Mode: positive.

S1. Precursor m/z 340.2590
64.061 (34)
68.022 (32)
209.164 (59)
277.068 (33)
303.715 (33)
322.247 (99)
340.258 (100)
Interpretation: Ion C18H34N3O3+, likely [M+H]+ of C18H33N3O3; structure open. This scan alone may not settle the call. Confidence 0.77. Observed at 141 s. CE 35.
Annotated peaks: 209.164 C12H21N2O+ | 322.247 C18H32N3O2+ (H2O lost) | 340.258 precursor
Structure candidates for C18H33N3O3 [M+H]+, most likely first: 0.35 O=C1CCCCCNC(=O)CCCCCNC(=O)CCCCCN1 | 0.03 1-[4,6-bis(1-hydroxypentyl)-1,3,5-triazin-2-yl]pentan-1-ol, CCCCC(O)c1nc(C(O)CCCC)nc(C(O)CCCC)n1 | 0.62 not listed

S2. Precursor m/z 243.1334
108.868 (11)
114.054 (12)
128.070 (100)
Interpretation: Ion C11H19N2O4+, likely [M+H]+ of C11H18N2O4; structure open. Confidence 0.74. Observed at 141 s. CE 35.
Annotated peaks: 114.054 C5H8NO2+ | 128.070 C6H10NO2+
Structure candidates for C11H18N2O4 [M+H]+, most likely first: 0.11 1,3-dimorpholin-4-ylpropane-1,3-dione, O=C(CC(=O)N1CCOCC1)N1CCOCC1 | 0.89 not listed

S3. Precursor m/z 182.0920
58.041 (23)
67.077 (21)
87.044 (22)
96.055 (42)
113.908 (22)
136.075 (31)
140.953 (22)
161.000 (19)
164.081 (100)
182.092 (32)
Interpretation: Tentative composition C8H12N3O2+. Confidence 0.52. Observed at 141 s. CE 35.
Annotated peaks: 87.044 C4H7O2+ (C4H5N3 lost) | 96.055 C4H6N3+ (C4H6O2 lost) | 164.081 C8H10N3O+ (H2O lost) | 182.092 precursor

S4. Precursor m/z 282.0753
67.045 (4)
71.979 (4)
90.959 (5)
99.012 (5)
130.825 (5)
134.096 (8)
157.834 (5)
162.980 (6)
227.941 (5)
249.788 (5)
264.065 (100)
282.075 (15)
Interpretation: Tentative composition C16H12NO4+. Confidence 0.71. Observed at 142 s. CE 35.
Annotated peaks: 264.065 C16H10NO3+ (H2O lost) | 282.075 precursor

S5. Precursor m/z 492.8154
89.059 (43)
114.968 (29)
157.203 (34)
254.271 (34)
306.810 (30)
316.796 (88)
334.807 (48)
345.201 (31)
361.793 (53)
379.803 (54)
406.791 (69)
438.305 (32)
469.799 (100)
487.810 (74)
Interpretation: Likely inorganic or metal-containing ion. Confidence 0.80. Observed at 142 s. CE 35.

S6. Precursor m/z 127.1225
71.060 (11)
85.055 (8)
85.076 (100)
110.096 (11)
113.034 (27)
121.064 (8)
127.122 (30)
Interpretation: [M+H]+ of C7H14N2; best candidate, uncertain: N,N'-Diisopropylcarbodiimide, CC(C)N=C=NC(C)C. Confidence 0.54. The spectrum may be mixed. Observed at 142 s. CE 35.
Annotated peaks: 71.060 C3H7N2+ (C4H8 lost) | 85.076 C4H9N2+ (C3H6 lost) | 110.096 C7H12N+ (NH3 lost) | 127.122 precursor
Structure candidates for C7H14N2 [M+H]+, most likely first: 0.54 N,N'-Diisopropylcarbodiimide, CC(C)N=C=NC(C)C | 0.07 5-methyl-3-propan-2-yl-2,3-dihydro-1H-pyrazole, CC1=CC(C(C)C)NN1 | 0.04 5-methylhexane-2,3-diimine, CC(=N)C(=N)CC(C)C | 0.35 not listed

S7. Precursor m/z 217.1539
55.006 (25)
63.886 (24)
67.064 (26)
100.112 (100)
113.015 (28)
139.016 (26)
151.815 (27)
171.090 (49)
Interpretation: Tentative composition C10H21N2O3+. This scan alone may not settle the call. The spectrum may be mixed. Observed at 142 s. CE 35.

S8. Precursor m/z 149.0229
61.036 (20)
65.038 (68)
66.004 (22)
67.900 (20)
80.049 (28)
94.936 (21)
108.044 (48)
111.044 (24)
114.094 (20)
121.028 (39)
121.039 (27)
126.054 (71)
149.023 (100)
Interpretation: Composition C8H5O3+; not identified further. This scan alone may not settle the call. Much of the strong signal is not assigned to this ion. Observed at 143 s. CE 35.

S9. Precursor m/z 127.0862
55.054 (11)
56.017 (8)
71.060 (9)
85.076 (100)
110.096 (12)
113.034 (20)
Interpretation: Ion C6H11N2O+, likely [M+H]+ of C6H10N2O; structure open. This scan alone may not settle the call. Confidence 0.84. The spectrum may be mixed. Observed at 143 s. CE 35.
Annotated peaks: 55.054 C4H7+ (C2H4N2O lost) | 71.060 C3H7N2+ (C3H4O lost) | 85.076 C4H9N2+ (C2H2O lost)

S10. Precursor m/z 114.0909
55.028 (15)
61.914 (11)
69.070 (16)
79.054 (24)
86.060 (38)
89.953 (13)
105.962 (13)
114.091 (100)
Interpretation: Ion C6H12NO+, likely [M+H]+ of C6H11NO; structure open. Confidence 0.89. Observed at 143 s. CE 35.
Annotated peaks: 69.070 C5H9+ (CH3NO lost) | 79.054 C6H7+ (H2O + NH3 lost) | 86.060 C4H8NO+ (C2H4 lost) | 114.091 precursor
Structure candidates for C6H11NO [M+H]+, most likely first: 0.14 1-Ethyl-2-pyrrolidinone, CCN1CCCC1=O | 0.04 N-ethylcyclopropanecarboxamide, CCNC(=O)C1CC1 | 0.82 not listed

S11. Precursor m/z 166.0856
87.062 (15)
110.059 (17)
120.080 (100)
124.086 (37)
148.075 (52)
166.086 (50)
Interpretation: Ion C9H12NO2+, likely [M+H]+ of C9H11NO2; structure open. Confidence 0.86. Observed at 143 s. CE 35.
Annotated peaks: 110.059 C6H8NO+ (C3H4O lost) | 120.080 C8H10N+ (CH2O2 lost) | 148.075 C9H10NO+ (H2O lost) | 166.086 precursor
Structure candidates for C9H11NO2 [M+H]+, most likely first: 0.37 Atrolactamide, CC(O)(C(N)=O)c1ccccc1 | 0.63 not listed

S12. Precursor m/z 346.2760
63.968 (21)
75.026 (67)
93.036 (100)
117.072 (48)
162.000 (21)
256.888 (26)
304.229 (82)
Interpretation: Mass differences fit C3H6 to 304.229. Candidate ion formulas, none certain: C19H40NO2S+ (score 0.14, explains 80%). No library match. Observed at 144 s. CE 35.

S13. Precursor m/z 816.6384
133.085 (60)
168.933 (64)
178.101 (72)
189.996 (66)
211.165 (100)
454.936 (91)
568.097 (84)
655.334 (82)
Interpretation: Tentative composition C42H90NO13+. This scan alone may not settle the call. Much of the strong signal is not assigned to this ion. Observed at 144 s. CE 35.

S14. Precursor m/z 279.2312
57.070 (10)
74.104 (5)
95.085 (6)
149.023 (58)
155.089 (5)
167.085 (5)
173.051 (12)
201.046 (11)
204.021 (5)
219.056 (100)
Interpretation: Composition C18H31O2+; not identified further. This scan alone may not settle the call. Much of the strong signal is not assigned to this ion. The spectrum may be mixed. Observed at 144 s. CE 35.

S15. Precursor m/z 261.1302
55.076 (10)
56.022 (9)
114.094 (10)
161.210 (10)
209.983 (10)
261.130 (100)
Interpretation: Tentative composition C10H22NaO6+. This ion alone may not settle the call. Observed at 145 s. CE 35.

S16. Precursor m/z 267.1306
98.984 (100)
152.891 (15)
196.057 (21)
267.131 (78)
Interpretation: Tentative composition C11H20N2NaO4+. Confidence 0.51. The spectrum may be mixed. Observed at 146 s. CE 35.
Annotated peaks: 196.057 C7H11NNaO4+ (C4H9N lost) | 267.131 precursor

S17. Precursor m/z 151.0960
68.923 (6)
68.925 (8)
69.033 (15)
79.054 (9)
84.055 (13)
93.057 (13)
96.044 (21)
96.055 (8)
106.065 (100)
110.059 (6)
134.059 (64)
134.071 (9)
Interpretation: Tentative composition C6H15O4+. This scan alone may not settle the call. Much of the strong signal is not assigned to this ion. Observed at 146 s. CE 35.

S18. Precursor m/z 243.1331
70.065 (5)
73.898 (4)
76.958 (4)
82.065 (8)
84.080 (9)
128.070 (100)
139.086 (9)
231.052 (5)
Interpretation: Ion C11H19N2O4+, likely [M+H]+ of C11H18N2O4; structure open. Likely class: Carboxylic acids and derivatives. Confidence 0.82. Observed at 147 s. CE 35.
Annotated peaks: 70.065 C4H8N+ | 82.065 C5H8N+ | 84.080 C5H10N+ | 128.070 C6H10NO2+ | 139.086 C7H11N2O+

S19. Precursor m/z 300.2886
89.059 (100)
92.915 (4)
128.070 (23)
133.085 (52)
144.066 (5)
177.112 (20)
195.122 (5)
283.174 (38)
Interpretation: Composition C18H38NO2+; not identified further. The spectrum may be mixed. Observed at 147 s. CE 35.

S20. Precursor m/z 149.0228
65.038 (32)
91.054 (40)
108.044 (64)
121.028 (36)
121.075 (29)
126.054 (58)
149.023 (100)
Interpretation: Tentative composition C8H5O3+. This scan alone may not settle the call. The spectrum may be mixed. Observed at 147 s. CE 35.

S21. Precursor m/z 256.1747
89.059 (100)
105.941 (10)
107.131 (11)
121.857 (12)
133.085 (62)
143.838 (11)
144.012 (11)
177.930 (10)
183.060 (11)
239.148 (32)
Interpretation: [M+NH4]+ of C10H22O6, probably pentaethylene glycol, OCCOCCOCCOCCOCCO. Confidence 0.87. Observed at 148 s. CE 35.
Annotated peaks: 89.059 C4H9O2+ (*CCOCCO) | 133.085 C6H13O3+ (*CCOCCOCCO) | 239.148 C10H23O6+ (NH3 lost)
Structure candidates for C10H22O6 [M+NH4]+, most likely first: 0.87 pentaethylene glycol, OCCOCCOCCOCCOCCO | 0.13 not listed

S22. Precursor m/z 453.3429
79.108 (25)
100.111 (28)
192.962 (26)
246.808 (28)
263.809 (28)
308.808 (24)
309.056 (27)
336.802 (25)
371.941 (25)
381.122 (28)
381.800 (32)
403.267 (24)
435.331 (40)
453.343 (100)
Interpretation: Tentative composition C24H45N4O4+. This scan alone may not settle the call. Much of the strong signal is not assigned to this ion. The spectrum may be mixed. Observed at 148 s. CE 35.

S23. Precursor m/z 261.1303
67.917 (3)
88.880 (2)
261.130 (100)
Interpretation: Composition C10H22NaO6+; not identified further. This ion alone may not settle the call. Observed at 148 s. CE 35.

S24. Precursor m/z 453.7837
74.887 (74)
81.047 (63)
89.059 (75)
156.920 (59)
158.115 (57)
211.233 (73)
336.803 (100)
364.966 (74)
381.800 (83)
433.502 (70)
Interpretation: Likely inorganic or metal-containing ion. Confidence 0.65. Observed at 149 s. CE 35.

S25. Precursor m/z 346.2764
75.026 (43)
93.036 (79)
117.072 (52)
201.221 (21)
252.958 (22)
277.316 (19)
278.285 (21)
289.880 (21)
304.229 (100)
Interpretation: Mass differences fit C3H6 to 304.229. Candidate ion formulas, none certain: C19H40NO2S+ (score 0.13, explains 59%). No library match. Observed at 150 s. CE 35.

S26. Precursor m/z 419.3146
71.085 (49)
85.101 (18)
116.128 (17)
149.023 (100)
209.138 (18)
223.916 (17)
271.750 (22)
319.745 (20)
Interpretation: [M+H]+ of C26H42O4; best candidate, uncertain: Maxacalcitol, C=C1C(=CC=C2CCCC3(C)C2CCC3C(C)OCCC(C)(C)O)CC(O)CC1O. This scan alone may not settle the call. Confidence 0.54. Observed at 150 s. CE 35.
Annotated peaks: 71.085 C5H11+ | 85.101 C6H13+ | 149.023 C8H5O3+
Structure candidates for C26H42O4 [M+H]+, most likely first: 0.54 Maxacalcitol, C=C1C(=CC=C2CCCC3(C)C2CCC3C(C)OCCC(C)(C)O)CC(O)CC1O | 0.46 not listed

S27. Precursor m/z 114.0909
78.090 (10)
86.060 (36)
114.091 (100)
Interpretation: Ion C6H12NO+, likely [M+H]+ of C6H11NO; structure open. This scan alone may not settle the call. Confidence 0.75. The spectrum may be mixed. Observed at 150 s. CE 35.
Annotated peaks: 86.060 C4H8NO+ (C2H4 lost) | 114.091 precursor
Structure candidates for C6H11NO [M+H]+, most likely first: 0.23 Caprolactam, OC1=NCCCCC1 | 0.03 3-propyl-2,5-dihydro-1,2-oxazole, CCCC1=CCON1 | 0.74 not listed

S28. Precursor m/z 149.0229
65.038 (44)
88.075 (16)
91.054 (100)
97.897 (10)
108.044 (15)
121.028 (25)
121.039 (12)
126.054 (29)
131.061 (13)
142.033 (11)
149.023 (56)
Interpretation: Tentative composition C8H5O3+. The spectrum may be mixed. Observed at 151 s. CE 35.

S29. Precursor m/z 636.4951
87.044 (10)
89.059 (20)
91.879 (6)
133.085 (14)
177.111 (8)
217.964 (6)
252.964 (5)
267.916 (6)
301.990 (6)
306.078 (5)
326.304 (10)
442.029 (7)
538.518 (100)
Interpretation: Ion C34H71NO7P+, likely [M+H]+ of C34H70NO7P; structure open. Confidence 0.85. The spectrum may be mixed. Observed at 152 s. CE 35.
Annotated peaks: 87.044 C4H7O2+ | 326.304 C20H40NO2+ | 538.518 C34H68NO3+ (H3PO4 lost)

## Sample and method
Sample origin: Homo sapiens
MS platform: Obitrap ID-X Tribrid
Time: 219 days post-mortem
Decomposition stage: Skeletonised
Method: HILIC, positive ESI, metabolomics
Material: tibial bone
Clinical group: deceased body donor
Project: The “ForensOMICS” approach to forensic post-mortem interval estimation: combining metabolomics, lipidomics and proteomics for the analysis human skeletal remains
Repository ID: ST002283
